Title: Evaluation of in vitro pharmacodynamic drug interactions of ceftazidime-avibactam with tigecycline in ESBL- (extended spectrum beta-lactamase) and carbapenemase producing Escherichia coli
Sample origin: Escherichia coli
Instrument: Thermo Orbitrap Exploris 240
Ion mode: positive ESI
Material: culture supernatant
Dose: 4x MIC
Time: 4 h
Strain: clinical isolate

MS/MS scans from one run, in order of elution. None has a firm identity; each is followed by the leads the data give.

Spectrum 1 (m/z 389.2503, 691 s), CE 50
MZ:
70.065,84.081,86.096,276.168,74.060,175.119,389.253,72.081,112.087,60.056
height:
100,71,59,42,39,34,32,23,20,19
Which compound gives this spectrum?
[M+H]+ of C16H32N6O5; a weak lead is Ile-Thr-Arg, CCC(C)C(N)C(=O)NC(C(=O)NC(CCCN=C(N)N)C(=O)O)C(C)O or something close to it. Class: Polypeptides. (p = 0.52).
Candidates for C16H32N6O5 [M+H]+, with the chance of each: Ile-Thr-Arg, CCC(C)C(N)C(=O)NC(C(=O)NC(CCCN=C(N)N)C(=O)O)C(C)O, p=0.33; leucylthreonylarginine, CC(C)CC(N)C(=O)NC(C(=O)NC(CCCN=C(N)N)C(=O)O)C(C)O, p=0.03; other, p=0.64
Assigned peaks: 70.065 C4H8N+; 72.081 C4H10N+; 74.060 C3H8NO+; 84.081 C5H10N+; 86.096 C5H12N+; 112.087 C5H10N3+; 175.119 C6H15N4O2+; 389.253 C16H33N6O5+ precursor

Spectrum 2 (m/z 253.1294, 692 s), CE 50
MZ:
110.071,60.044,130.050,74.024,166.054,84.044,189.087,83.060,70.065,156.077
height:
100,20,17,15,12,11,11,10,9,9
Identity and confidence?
By mass alone: 156.077 C6H10N3O2+, 130.050 C5H8NO3+, 110.071 C5H8N3+, 84.044 C4H6NO+, 83.060 C4H7N2+, 74.024 C2H4NO2+, 70.065 C4H8N+, 60.044 C2H6NO+. The spectrum may be mixed.

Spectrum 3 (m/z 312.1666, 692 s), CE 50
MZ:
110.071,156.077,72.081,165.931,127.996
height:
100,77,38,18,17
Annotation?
Likely formula C13H21N5O4 ([M+H]+, ion C13H22N5O4+). (p = 0.75).
Candidates for C13H21N5O4 [M+H]+, with the chance of each: CCCC(N)C(=O)NCC(=O)NC(Cc1cnc[nH]1)C(=O)O (in silico), p=0.07; CC(C)C(NC(=O)CN)C(=O)NC(Cc1cnc[nH]1)C(=O)O, p=0.06; CC(C)C(N)C(=O)NCC(=O)NC(Cc1cnc[nH]1)C(=O)O, p=0.06; other, p=0.81
Assigned peaks: 72.081 C4H10N+; 110.071 C5H8N3+; 156.077 C6H10N3O2+

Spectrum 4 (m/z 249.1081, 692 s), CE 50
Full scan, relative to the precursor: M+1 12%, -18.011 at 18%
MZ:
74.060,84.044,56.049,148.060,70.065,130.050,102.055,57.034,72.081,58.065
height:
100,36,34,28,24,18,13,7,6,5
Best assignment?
Likely Thr-Glu, CC(O)C(N)C(=O)NC(CCC(=O)O)C(=O)O or a close isomer (C9H16N2O6, [M+H]+). Class: Carboxylic acids and derivatives. (p = 0.72).
Candidates for C9H16N2O6 [M+H]+, with the chance of each: Thr-Glu, CC(O)C(N)C(=O)NC(CCC(=O)O)C(=O)O, p=0.72; other, p=0.28
Assigned peaks: 56.049 C3H6N+; 57.034 C3H5O+; 58.065 C3H8N+; 70.065 C4H8N+; 72.081 C4H10N+; 74.060 C3H8NO+; 84.044 C4H6NO+; 102.055 C4H8NO2+; 130.050 C5H8NO3+; 148.060 C5H10NO4+

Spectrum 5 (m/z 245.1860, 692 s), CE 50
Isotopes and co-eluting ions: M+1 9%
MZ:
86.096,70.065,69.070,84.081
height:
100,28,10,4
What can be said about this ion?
[M+H]+ of C12H24N2O3; a weak lead is H-Leu-Ile-OH, CCC(C)C(NC(=O)C(N)CC(C)C)C(=O)O or something close to it. Class: Carboxylic acids and derivatives. (p = 0.57).
Assigned peaks: 69.070 C5H9+; 70.065 C4H8N+; 84.081 C5H10N+; 86.096 C5H12N+

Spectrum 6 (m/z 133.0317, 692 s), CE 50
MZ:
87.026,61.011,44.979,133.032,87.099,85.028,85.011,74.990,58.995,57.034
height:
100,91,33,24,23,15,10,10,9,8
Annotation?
Likely formula C5H8O2S ([M+H]+, ion C5H9O2S+). (p = 0.73) The spectrum may be mixed.
Candidates for C5H8O2S [M+H]+, with the chance of each: 3-methylsulfanyloxolan-2-one, CSC1CCOC1=O, p=0.19; other, p=0.81
Assigned peaks: 44.979 CHS+ (C4H8O2 lost); 57.034 C3H5O+ (C2H4OS lost); 58.995 C2H3S+ (C3H6O2 lost); 61.011 C2H5S+ (C3H4O2 lost); 74.990 C2H3OS+ (C3H6O lost); 85.011 C4H5S+ (CH4O2 lost); 85.028 C4H5O2+ (CH4S lost); 87.026 C4H7S+ (CH2O2 lost); 133.032 C5H9O2S+ precursor

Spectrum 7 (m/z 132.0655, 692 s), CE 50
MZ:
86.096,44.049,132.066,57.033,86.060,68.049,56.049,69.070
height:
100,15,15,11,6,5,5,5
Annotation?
The ion is C5H10NO3+. Much of the strong signal is not assigned to this ion. The spectrum may be mixed.

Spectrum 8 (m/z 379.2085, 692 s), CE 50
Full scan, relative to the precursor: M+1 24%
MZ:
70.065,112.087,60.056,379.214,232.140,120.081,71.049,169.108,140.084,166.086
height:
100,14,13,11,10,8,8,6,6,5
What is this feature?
[M+H]+ of C17H26N6O4; a weak lead is Arg-Gly-Phe, NC(N)=NCCCC(N)C(=O)NCC(=O)NC(Cc1ccccc1)C(=O)O or something close to it. Class: Polypeptides. (p = 0.65).
Candidates for C17H26N6O4 [M+H]+, with the chance of each: Arg-Gly-Phe, NC(N)=NCCCC(N)C(=O)NCC(=O)NC(Cc1ccccc1)C(=O)O, p=0.65; other, p=0.35
Assigned peaks: 70.065 C4H8N+; 71.049 C4H7O+; 112.087 C5H10N3+; 120.081 C8H10N+; 166.086 C9H12NO2+; 169.108 C7H13N4O+; 232.140 C8H18N5O3+

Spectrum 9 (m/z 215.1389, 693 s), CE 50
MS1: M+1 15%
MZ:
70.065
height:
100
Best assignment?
Likely H-Pro-Val-OH, CC(C)C(NC(=O)C1CCCN1)C(=O)O or a close isomer (C10H18N2O3, [M+H]+). Class: Carboxylic acids and derivatives. (p = 0.78).
Candidates for C10H18N2O3 [M+H]+, with the chance of each: H-Pro-Val-OH, CC(C)C(NC(=O)C1CCCN1)C(=O)O, p=0.78; other, p=0.22
Assigned peaks: 70.065 C4H8N+

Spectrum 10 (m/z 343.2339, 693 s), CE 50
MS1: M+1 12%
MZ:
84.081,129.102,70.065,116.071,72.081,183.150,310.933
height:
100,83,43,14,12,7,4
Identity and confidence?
[M+H]+ of C16H30N4O4; a weak lead is Lys-Val-Pro, CC(C)C(NC(=O)C(N)CCCCN)C(=O)N1CCCC1C(=O)O or something close to it. Class: Carboxylic acids and derivatives. (p = 0.50).
Candidates for C16H30N4O4 [M+H]+, with the chance of each: Lys-Val-Pro, CC(C)C(NC(=O)C(N)CCCCN)C(=O)N1CCCC1C(=O)O, p=0.38; Val-Lys-Pro, CC(C)C(N)C(=O)NC(CCCCN)C(=O)N1CCCC1C(=O)O, p=0.03; other, p=0.59
Assigned peaks: 70.065 C4H8N+; 72.081 C4H10N+; 84.081 C5H10N+; 116.071 C5H10NO2+; 129.102 C6H13N2O+; 183.150 C10H19N2O+

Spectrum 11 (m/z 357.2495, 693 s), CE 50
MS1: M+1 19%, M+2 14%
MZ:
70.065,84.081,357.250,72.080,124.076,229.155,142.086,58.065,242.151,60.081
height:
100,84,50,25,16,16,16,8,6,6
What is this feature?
Likely formula C17H32N4O4 ([M+H]+, ion C17H33N4O4+). (p = 0.74).
Assigned peaks: 58.065 C3H8N+; 60.081 C3H10N+; 70.065 C4H8N+; 72.080 C4H10N+; 84.081 C5H10N+; 124.076 C7H10NO+; 142.086 C7H12NO2+; 229.155 C11H21N2O3+; 357.250 C17H33N4O4+ precursor

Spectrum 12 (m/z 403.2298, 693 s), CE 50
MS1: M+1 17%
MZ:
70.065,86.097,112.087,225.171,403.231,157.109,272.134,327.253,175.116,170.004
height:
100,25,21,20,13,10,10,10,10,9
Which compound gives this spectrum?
[M+H]+ of C16H30N6O6; a weak lead is Arg-Leu-Asp, CC(C)CC(NC(=O)C(N)CCCN=C(N)N)C(=O)NC(CC(=O)O)C(=O)O or something close to it. (p = 0.50).
Assigned peaks: 70.065 C4H8N+; 86.097 C5H12N+; 112.087 C5H10N3+; 225.171 C11H21N4O+; 403.231 C16H31N6O6+ precursor

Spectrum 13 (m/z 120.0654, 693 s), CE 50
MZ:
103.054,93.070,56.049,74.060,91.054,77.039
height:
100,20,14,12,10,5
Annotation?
Likely formula C4H9NO3 ([M+H]+, ion C4H10NO3+). The spectrum may be mixed.

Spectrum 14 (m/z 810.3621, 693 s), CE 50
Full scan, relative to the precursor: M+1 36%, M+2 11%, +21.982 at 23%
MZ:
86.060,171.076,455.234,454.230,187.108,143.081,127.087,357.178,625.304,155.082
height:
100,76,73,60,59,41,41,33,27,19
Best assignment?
Likely formula C34H51N9O14 ([M+H]+, ion C34H52N9O14+). A better scan would help confirm this. (p = 0.71).
Assigned peaks: 86.060 C4H8NO+; 127.087 C6H11N2O+; 143.081 C6H11N2O2+; 155.082 C7H11N2O2+; 171.076 C7H11N2O3+; 187.108 C8H15N2O3+; 357.178 C16H21N8O2+; 455.234 C17H35N4O10+; 625.304 C24H45N6O13+

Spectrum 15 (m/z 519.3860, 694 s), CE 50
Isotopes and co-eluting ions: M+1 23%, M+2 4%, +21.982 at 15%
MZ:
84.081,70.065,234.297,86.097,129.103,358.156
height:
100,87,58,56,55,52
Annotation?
Likely H-Lys-Leu-OH, CC(C)CC(NC(=O)C(N)CCCCN)C(=O)O or a close isomer (C12H25N3O3, [2M+H]+). Class: Carboxylic acids and derivatives. This ion alone may not settle the call. (p = 0.83).
Assigned peaks: 70.065 C4H8N+; 84.081 C5H10N+; 86.097 C5H12N+; 129.103 C6H13N2O+
